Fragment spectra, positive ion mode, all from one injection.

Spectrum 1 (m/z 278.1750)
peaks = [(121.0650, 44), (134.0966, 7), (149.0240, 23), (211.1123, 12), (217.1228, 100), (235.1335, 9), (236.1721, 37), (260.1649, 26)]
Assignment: Ion C16H24NO3+, likely [M+H]+ of C16H23NO3; structure open. Estimated probability 0.89.
Peaks: 260.1649: C16H22NO2+; 235.1335: C14H19O3+; 217.1228: C14H17O2+; 211.1123: C15H15O+; 149.0240: C8H5O3+; 134.0966: C9H12N+; 121.0650: C8H9O+

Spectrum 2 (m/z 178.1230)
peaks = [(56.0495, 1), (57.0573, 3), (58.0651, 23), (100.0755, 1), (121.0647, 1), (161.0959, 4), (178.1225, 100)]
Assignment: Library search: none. No formula scored well. Precursor loses NH3 to 161.0959. Small ions: 58.0651 C3H8N+.

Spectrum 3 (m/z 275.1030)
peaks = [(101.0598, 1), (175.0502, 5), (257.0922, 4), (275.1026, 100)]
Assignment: Ion formula probably C14H15N2O4+. Estimated probability 0.67.
Peaks: 275.1026: precursor; 257.0922: C14H13N2O3+; 175.0502: C9H7N2O2+; 101.0598: C5H9O2+

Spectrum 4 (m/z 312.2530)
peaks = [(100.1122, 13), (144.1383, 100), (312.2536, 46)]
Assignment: Ion C18H34NO3+, likely [M+H]+ of C18H33NO3; structure open. Estimated probability 0.82.
Peaks: 312.2536: precursor; 144.1383: C8H18NO+; 100.1122: C6H14N+

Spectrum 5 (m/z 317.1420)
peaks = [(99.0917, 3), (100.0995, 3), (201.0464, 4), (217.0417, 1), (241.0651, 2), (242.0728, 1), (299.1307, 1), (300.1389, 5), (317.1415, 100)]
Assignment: Ion C18H22ClN2O+, likely [M+H]+ of C18H21ClN2O; structure open. Estimated probability 0.73.
Peaks: 317.1415: precursor; 300.1389: C18H21ClN2+•; 299.1307: C18H20ClN2+; 242.0728: C15H13ClN+; 241.0651: C15H12ClN+•; 217.0417: C13H10ClO+; 201.0464: C13H10Cl+; 99.0917: C5H11N2+

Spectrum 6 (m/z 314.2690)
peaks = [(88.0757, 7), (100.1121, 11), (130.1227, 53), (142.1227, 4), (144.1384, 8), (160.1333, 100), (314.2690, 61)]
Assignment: [M+H]+ of C18H35NO3; a weak lead is CCCN(CC)CC1COC2(CCC(C(C)(C)CO)CC2)O1 or something close to it. Estimated probability 0.51.
Peaks: 314.2690: precursor; 160.1333: C8H18NO2+; 144.1384: C8H18NO+; 130.1227: C7H16NO+; 100.1121: C6H14N+; 88.0757: C4H10NO+

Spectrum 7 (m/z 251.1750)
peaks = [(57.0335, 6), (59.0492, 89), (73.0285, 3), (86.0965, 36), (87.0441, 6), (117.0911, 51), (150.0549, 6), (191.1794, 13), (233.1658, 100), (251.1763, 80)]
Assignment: Ion formula probably C14H23N2O2+. Estimated probability 0.86.
Peaks: 251.1763: precursor; 150.0549: C8H8NO2+; 117.0911: C6H13O2+; 87.0441: C4H7O2+; 86.0965: C5H12N+; 59.0492: C3H7O+; 57.0335: C3H5O+

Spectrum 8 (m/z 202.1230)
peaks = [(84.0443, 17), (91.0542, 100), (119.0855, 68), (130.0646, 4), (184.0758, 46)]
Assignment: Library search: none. No formula scored well. Small ions: 119.0855 C9H11+, 91.0542 C7H7+, 84.0443 C4H6NO+. Possible markers: 91.0542 (benzyl or tropylium), 84.0443 (glutamate or glutamine fragment).

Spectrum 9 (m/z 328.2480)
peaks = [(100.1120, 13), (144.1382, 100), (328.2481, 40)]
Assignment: Ion formula probably C18H34NO4+. Estimated probability 0.76.
Peaks: 328.2481: precursor; 144.1382: C8H18NO+; 100.1120: C6H14N+

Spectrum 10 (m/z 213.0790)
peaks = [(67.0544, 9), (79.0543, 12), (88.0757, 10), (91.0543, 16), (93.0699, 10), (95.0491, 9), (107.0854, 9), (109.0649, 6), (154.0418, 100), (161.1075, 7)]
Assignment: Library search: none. Candidate ion formulas, none certain: C10H14ClN2O+ (100% of fragment height). Small ions: 161.1075 C10H13N2+, 109.0649 C7H9O+, 107.0854 C8H11+, 95.0491 C6H7O+, 93.0699 C7H9+, 91.0543 C7H7+, 79.0543 C6H7+, 67.0544 C5H7+. Possible markers: 91.0543 (benzyl or tropylium).

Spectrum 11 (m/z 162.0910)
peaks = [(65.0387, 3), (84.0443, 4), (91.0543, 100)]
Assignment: The ion is C10H12NO+. Estimated probability 0.98.
Peaks: 91.0543: C7H7+; 84.0443: C4H6NO+

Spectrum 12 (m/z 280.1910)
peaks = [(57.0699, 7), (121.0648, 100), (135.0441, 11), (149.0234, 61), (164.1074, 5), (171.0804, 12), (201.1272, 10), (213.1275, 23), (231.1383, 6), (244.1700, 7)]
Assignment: Ion formula probably C16H26NO3+. Likely class: Phenol ethers. Estimated probability 0.63.
Peaks: 244.1700: C16H22NO+; 231.1383: C15H19O2+; 213.1275: C15H17O+; 201.1272: C14H17O+; 164.1074: C10H14NO+; 149.0234: C8H5O3+; 135.0441: C8H7O2+; 121.0648: C8H9O+; 57.0699: C4H9+

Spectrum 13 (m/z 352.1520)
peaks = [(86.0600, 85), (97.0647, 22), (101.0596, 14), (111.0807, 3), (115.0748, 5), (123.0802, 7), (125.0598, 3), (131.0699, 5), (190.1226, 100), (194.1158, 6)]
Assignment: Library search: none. Candidate ion formulas, none certain: C14H27NO7P+ (90% of fragment height). Small ions: 131.0699 C6H11O3+, 123.0802 C8H11O+, 101.0596 C5H9O2+, 97.0647 C6H9O+, 86.0600 C4H8NO+.

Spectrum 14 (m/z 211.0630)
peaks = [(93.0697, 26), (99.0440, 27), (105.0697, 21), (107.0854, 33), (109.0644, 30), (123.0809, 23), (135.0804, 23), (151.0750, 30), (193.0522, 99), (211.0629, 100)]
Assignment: [M+H]+ of C10H11ClN2O; a weak lead is 4-(2-chlorophenyl)piperazin-2-one, O=C1CN(c2ccccc2Cl)CCN1 or something close to it. Estimated probability 0.58.
Peaks: 211.0629: precursor; 193.0522: C10H10ClN2+; 135.0804: C9H11O+; 123.0809: C8H11O+; 109.0644: C7H9O+; 107.0854: C8H11+; 105.0697: C8H9+; 93.0697: C7H9+
Possible structures for C10H11ClN2O [M+H]+ (probability): 4-(2-chlorophenyl)piperazin-2-one, O=C1CN(c2ccccc2Cl)CCN1: 0.41; something else: 0.59

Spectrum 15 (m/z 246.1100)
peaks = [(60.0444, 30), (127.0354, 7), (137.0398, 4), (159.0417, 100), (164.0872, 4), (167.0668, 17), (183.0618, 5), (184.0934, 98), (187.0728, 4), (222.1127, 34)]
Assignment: Ion C12H15F3NO+, likely [M+H]+ of C12H14F3NO; structure open. Estimated probability 0.89.
Peaks: 183.0618: C10H9F2O+; 159.0417: C8H6F3+; 137.0398: C8H6FO+; 127.0354: C7H5F2+; 60.0444: C2H6NO+
